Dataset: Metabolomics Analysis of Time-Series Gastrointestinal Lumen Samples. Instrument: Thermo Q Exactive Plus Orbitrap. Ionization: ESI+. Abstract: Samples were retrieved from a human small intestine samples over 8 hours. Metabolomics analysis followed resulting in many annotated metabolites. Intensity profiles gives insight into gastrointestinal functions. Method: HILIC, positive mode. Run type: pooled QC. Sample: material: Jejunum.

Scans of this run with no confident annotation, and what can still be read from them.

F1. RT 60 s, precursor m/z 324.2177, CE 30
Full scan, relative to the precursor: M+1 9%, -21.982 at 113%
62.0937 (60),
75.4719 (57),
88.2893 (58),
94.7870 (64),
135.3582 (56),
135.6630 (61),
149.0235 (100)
The ion is C18H30NO4+. A better scan would help confirm this. Some main peaks are unassigned, so the spectrum may be mixed.

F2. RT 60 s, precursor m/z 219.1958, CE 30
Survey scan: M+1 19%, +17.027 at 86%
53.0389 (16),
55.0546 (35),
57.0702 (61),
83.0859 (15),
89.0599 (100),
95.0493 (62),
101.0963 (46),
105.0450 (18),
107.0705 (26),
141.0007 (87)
Tentatively 1-[2-(2-butoxyethoxy)ethoxy]butane, CCCCOCCOCCOCCCC (C12H26O3, [M+H]+). Likely class: Organooxygen compounds. Confidence 0.66.
Ranked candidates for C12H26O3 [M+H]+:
- 1-[2-(2-butoxyethoxy)ethoxy]butane, CCCCOCCOCCOCCCC: 0.66
- something else: 0.34

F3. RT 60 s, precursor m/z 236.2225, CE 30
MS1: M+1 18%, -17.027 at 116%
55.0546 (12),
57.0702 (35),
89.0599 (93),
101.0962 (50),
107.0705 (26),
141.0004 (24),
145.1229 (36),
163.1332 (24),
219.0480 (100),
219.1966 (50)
Precursor loses NH3 to 219.1966. Main product ions: 219.1966 C12H27O3+, 101.0962 C6H13O+. The ion is C12H30NO3+. Likely class: Organooxygen compounds. Confidence 1.00.

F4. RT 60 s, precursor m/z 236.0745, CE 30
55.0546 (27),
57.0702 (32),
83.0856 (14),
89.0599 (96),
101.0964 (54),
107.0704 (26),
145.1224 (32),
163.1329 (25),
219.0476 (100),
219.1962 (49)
Precursor loses NH3 to 219.0476. Peaks explained: 219.0476 C12H11O2S+, 57.0702 C4H9+. Tentatively Diphenylsulfone, O=S(=O)(c1ccccc1)c1ccccc1 (C12H10O2S, [M+NH4]+). Confidence 0.67. The spectrum may be mixed.
Ranked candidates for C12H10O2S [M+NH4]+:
- Diphenylsulfone, O=S(=O)(c1ccccc1)c1ccccc1: 0.67
- something else: 0.33

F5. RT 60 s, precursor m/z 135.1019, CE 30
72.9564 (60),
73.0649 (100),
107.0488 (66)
Likely formula C6H14O3 ([M+H]+, ion C6H15O3+).

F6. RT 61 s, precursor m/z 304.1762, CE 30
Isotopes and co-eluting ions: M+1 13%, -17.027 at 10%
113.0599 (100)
[M+NH4]+ of C14H22O6, probably C=C(C)C(=O)OCCOCCOCCOC(=O)C(=C)C. Likely class: Carboxylic acids and derivatives. Confidence 0.74.
Ranked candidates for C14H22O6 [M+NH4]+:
- C=C(C)C(=O)OCCOCCOCCOC(=O)C(=C)C: 0.74
- something else: 0.26

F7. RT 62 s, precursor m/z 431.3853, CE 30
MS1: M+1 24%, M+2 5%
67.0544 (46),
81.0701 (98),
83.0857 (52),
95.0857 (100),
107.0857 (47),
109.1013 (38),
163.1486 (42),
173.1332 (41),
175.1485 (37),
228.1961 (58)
Tentative composition C24H51N2O4+. A better scan would help confirm this. Confidence 0.78.

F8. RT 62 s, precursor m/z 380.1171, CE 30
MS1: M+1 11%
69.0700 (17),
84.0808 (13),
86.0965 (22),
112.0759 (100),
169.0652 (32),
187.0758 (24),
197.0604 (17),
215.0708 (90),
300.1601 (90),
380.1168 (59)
Precursor loses SO3 to 300.1601. Likely formula C18H21NO6S ([M+H]+, ion C18H22NO6S+). Confidence 0.72.
Ranked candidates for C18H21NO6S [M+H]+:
- O=C(C=CC=CC=Cc1ccc(OS(=O)(=O)O)c(O)c1)N1CCCCC1 (in silico): 0.05
- O=C(C=CC=CC=Cc1ccc(O)c(OS(=O)(=O)O)c1)N1CCCCC1 (in silico): 0.05
- something else: 0.90

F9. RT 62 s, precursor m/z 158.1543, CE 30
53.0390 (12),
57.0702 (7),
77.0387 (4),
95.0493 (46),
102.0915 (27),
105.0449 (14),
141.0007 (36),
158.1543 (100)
Precursor loses C4H8 to 102.0915. Likely formula C9H19NO ([M+H]+, ion C9H20NO+). The spectrum may be mixed.

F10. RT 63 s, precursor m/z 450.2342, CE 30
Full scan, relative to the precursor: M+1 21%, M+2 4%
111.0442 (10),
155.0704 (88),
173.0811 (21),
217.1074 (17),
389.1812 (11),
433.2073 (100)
Precursor loses NH3 to 433.2073. [M+NH4]+ of C20H32O10, probably 1,4,7,14,17,20-hexaoxacyclohexacosane-8,13,21,26-tetrone, O=C1CCCCC(=O)OCCOCCOC(=O)CCCCC(=O)OCCOCCO1. Likely class: Carboxylic acids and derivatives. Confidence 0.73.
Ranked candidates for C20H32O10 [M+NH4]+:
- 1,4,7,14,17,20-hexaoxacyclohexacosane-8,13,21,26-tetrone, O=C1CCCCC(=O)OCCOCCOC(=O)CCCCC(=O)OCCOCCO1: 0.73
- something else: 0.27

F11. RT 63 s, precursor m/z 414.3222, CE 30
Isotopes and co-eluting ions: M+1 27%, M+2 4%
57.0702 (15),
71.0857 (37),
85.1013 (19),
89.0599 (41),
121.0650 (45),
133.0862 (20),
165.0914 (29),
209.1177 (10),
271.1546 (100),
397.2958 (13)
Precursor loses NH3 to 397.2958. Fragments: 271.1546 C14H23O5+, 165.0914 C10H13O2+, 121.0650 C8H9O+, 85.1013 C6H13+, 71.0857 C5H11+, 57.0702 C4H9+. Likely formula C23H40O5 ([M+NH4]+, ion C23H44NO5+). Confidence 0.98.
Ranked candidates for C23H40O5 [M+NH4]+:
- CCCCCCC(C)(C)c1ccc(OCCOCCOCCOCCO)cc1: 0.30
- something else: 0.70

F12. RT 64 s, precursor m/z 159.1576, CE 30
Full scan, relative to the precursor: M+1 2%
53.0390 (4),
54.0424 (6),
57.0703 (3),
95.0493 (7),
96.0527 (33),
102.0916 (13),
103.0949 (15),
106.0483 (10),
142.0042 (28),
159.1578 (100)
Precursor loses C4H8 to 103.0949. Tentative composition C9H20NO+. The selected precursor is its M+1 isotope peak.

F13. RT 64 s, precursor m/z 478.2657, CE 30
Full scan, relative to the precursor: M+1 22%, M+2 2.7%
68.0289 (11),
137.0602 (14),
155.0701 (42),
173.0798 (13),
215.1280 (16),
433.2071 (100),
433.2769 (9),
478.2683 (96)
Precursor loses C2H7N to 433.2071. By mass alone: 137.0602 C8H9O2+. No confident formula. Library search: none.

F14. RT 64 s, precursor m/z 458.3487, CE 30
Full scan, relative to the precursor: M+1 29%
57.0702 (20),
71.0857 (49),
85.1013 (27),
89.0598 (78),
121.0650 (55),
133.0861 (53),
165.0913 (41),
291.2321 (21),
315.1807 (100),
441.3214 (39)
Precursor loses NH3 to 441.3214. [M+NH4]+ of C25H44O6; a weak lead is CCCCCCCCCc1ccc(OCCOCCOCCOCCOCCO)cc1 or something close to it. Likely class: Benzene and substituted derivatives. Confidence 0.51.
Ranked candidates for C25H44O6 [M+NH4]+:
- CCCCCCC(C)(C)c1ccc(OCCOCCOCCOCCOCCO)cc1: 0.28
- CCCCCCCCCc1ccc(OCCOCCOCCOCCOCCO)cc1: 0.14
- something else: 0.58

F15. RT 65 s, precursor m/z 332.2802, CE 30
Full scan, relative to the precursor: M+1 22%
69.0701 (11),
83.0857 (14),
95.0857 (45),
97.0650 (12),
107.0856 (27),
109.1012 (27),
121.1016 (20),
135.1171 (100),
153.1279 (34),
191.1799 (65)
Likely formula C18H34O4 ([M+NH4]+, ion C18H38NO4+). Confidence 0.89.
Ranked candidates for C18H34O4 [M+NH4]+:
- CC(C)CC(C)(C#CC(C)(CC(C)C)OCCO)OCCO: 0.29
- something else: 0.71

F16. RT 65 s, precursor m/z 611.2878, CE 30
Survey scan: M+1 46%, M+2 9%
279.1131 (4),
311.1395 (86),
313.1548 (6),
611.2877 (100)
Likely formula C35H38N4O6 ([M+H]+, ion C35H39N4O6+). Likely class: Tetrapyrroles and derivatives. Confidence 0.92.
Ranked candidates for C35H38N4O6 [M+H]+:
- C=CC1=C(C)C(C=c2[nH]c(=Cc3[nH]c(C=C4NC(=O)C(C)=C4C=C)c(C)c3CCC(=O)OC)c(CCC(=O)OC)c2C)=NC1=O: 0.30
- C=CC1=C(C)C(=O)NC1=Cc1[nH]c(C=c2[nH]c(=CC3=NC(=O)C(C)=C3C=C)c(C)c2CCC(=O)OC)c(CCC(=O)OC)c1C: 0.05
- C=CC1=C(C)C(C=C2NC(=O)C(CCC(=O)OC)=C2C)=NC1=Cc1[nH]c(C=C2NC(=O)C(CCC(=O)OC)=C2C)c(C=C)c1C: 0.05
- something else: 0.60

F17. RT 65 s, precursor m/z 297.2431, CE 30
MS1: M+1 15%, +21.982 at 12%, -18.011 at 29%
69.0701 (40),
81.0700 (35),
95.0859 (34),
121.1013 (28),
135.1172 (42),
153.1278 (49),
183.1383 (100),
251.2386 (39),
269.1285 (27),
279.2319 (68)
Precursor loses H2O to 279.2319, CH2O2 to 251.2386. The ion is C18H33O3+. Confidence 1.00.

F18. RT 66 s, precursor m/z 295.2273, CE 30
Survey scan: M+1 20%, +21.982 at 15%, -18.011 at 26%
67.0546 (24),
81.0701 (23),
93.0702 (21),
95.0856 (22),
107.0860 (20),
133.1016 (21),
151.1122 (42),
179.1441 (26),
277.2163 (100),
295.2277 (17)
Precursor loses H2O to 277.2163. Fragment formulas: 277.2163 C18H29O2+, 179.1441 C12H19O+, 151.1122 C10H15O+, 67.0546 C5H7+. Tentatively the lipid FA 18:3;O (C18H30O3, [M+H]+). Confidence 0.55.

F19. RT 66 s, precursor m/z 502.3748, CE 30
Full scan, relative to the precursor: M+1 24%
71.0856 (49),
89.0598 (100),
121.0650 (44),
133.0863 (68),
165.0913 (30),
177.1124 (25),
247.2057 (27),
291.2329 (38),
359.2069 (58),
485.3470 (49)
Precursor loses NH3 to 485.3470. [M+NH4]+ of C27H48O7; a weak lead is CCCCCCCCCc1ccc(OCCOCCOCCOCCOCCOCCO)cc1 or something close to it. Likely class: Benzene and substituted derivatives. Confidence 0.51.
Ranked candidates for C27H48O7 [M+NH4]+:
- CCCCCCC(C)(C)c1ccc(OCCOCCOCCOCCOCCOCCO)cc1: 0.21
- CCCCCCCCCc1ccc(OCCOCCOCCOCCOCCOCCO)cc1: 0.14
- something else: 0.65

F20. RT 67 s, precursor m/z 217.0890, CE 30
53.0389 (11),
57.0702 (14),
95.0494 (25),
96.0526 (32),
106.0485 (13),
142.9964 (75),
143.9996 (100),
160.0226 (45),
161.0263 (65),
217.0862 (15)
Likely magnesium adduct ion: MgC4H16N3O4Na+. Confidence 0.55.

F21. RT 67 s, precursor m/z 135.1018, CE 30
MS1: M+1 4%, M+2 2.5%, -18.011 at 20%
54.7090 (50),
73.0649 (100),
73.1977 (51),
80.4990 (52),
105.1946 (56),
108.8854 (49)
The ion is C6H15O3+. A better scan would help confirm this. Some main peaks are unassigned, so the spectrum may be mixed.

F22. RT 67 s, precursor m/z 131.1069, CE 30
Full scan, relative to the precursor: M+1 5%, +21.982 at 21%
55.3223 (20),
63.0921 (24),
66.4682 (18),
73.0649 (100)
Likely formula C7H14O2 ([M+H]+, ion C7H15O2+). A better scan would help confirm this. Confidence 0.73.
Ranked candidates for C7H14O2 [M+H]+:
- 4-methoxy-4-methylpentan-2-one, COC(C)(C)CC(C)=O: 0.13
- 3-methoxypropoxycyclopropane, COCCCOC1CC1: 0.04
- something else: 0.83

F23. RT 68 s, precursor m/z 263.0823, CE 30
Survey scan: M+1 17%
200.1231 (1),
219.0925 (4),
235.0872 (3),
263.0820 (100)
Precursor loses CO to 235.0872, CO2 to 219.0925. Likely formula C16H10N2O2 ([M+H]+, ion C16H11N2O2+). Confidence 0.73.

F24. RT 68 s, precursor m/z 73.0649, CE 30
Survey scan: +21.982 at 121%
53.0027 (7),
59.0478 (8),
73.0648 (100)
The ion is C4H9O+. A better scan would help confirm this.

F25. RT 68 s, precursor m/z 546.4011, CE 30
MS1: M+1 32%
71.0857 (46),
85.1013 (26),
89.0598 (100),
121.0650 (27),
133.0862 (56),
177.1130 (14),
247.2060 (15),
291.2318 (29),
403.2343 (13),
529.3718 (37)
Tentatively CCCCCCCCCc1ccc(OCCOCCOCCOCCOCCOCCOCCO)cc1 (C29H52O8, [M+NH4]+). Likely class: Phenol ethers. Confidence 0.55.
Ranked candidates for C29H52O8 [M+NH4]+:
- CCCCCCCCCc1ccc(OCCOCCOCCOCCOCCOCCOCCO)cc1: 0.55
- CCCCCCC(C)(C)c1ccc(OCCOCCOCCOCCOCCOCCOCCO)cc1: 0.09
- CCC(C)CCC(CC)c1ccc(OCCOCCOCCOCCOCCOCCOCCO)cc1: 0.04
- something else: 0.32

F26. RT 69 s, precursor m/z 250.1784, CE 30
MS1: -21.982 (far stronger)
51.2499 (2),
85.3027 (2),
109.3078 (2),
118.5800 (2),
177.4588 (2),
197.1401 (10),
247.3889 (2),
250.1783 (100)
The ion is C13H25NNaO2+. Another ion of the same compound would help confirm this.

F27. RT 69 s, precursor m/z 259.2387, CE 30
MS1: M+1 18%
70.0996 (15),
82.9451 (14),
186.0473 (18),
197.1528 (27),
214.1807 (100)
Precursor loses C2H7N to 214.1807. Tentative composition C14H31N2O2+. Confidence 0.79.

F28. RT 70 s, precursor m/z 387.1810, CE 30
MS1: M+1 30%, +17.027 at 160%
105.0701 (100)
Tentatively Cc1ccc(C2OC3COC(c4ccc(C)cc4)OC3C(C(O)CO)O2)cc1 (C22H26O6, [M+H]+). Confidence 0.66.
Ranked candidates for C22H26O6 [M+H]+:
- Cc1ccc(C2OC3COC(c4ccc(C)cc4)OC3C(C(O)CO)O2)cc1: 0.66
- Cc1ccccc1C1OC2COC(c3ccccc3C)OC2C(C(O)CO)O1: 0.03
- something else: 0.31

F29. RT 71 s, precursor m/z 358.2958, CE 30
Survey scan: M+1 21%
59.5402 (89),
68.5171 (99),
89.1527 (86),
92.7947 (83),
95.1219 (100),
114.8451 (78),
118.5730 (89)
Tentative composition C20H40NO4+. Another ion of the same compound would help confirm this. Some main peaks are unassigned, so the spectrum may be mixed.

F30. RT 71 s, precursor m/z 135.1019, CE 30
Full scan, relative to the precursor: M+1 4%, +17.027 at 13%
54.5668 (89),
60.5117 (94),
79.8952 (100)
Tentative composition C6H15O3+. A better scan would help confirm this. Some main peaks are unassigned, so the spectrum may be mixed.

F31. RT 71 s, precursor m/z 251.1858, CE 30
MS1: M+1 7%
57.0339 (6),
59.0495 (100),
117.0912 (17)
Tentatively Tetrapropylene glycol, CC(O)COC(C)COC(C)COC(C)CO (C12H26O5, [M+H]+). Likely class: Organooxygen compounds. Confidence 0.54.
Ranked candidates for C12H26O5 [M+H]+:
- Tetrapropylene glycol, CC(O)COC(C)COC(C)COC(C)CO: 0.54
- CC(O)COCC(C)OC(C)COCC(C)O: 0.07
- 1-[2-[2-(2-hydroxypropoxy)propoxy]propoxy]propan-2-ol, CC(O)COCC(C)OCC(C)OCC(C)O: 0.06
- 3-[3-[3-(3-hydroxypropoxy)propoxy]propoxy]propan-1-ol, OCCCOCCCOCCCOCCCO: 0.04
- something else: 0.29

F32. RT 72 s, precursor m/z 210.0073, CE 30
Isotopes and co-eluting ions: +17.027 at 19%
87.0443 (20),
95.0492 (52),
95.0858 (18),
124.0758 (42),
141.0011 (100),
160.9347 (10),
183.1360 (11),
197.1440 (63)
By mass alone: 87.0443 C4H7O2+. No confident formula. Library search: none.

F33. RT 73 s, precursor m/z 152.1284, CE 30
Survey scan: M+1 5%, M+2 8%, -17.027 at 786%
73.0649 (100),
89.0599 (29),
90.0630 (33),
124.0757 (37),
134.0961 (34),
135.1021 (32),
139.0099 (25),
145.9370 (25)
Precursor loses NH3 to 135.1021. [M+NH4]+ of C6H14O3, probably 2-(2-Ethoxyethoxy)ethanol, CCOCCOCCO. Likely class: Organooxygen compounds. Confidence 0.77.
Ranked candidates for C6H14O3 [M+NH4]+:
- 2-(2-Ethoxyethoxy)ethanol, CCOCCOCCO: 0.77
- something else: 0.23

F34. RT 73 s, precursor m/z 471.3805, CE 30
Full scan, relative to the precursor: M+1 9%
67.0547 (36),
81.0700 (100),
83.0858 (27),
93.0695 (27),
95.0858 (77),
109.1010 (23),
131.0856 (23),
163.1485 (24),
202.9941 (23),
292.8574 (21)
By mass alone: 163.1485 C12H19+, 131.0856 C10H11+, 109.1010 C8H13+, 95.0858 C7H11+, 83.0858 C6H11+, 81.0700 C6H9+, 67.0547 C5H7+. No confident formula. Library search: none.
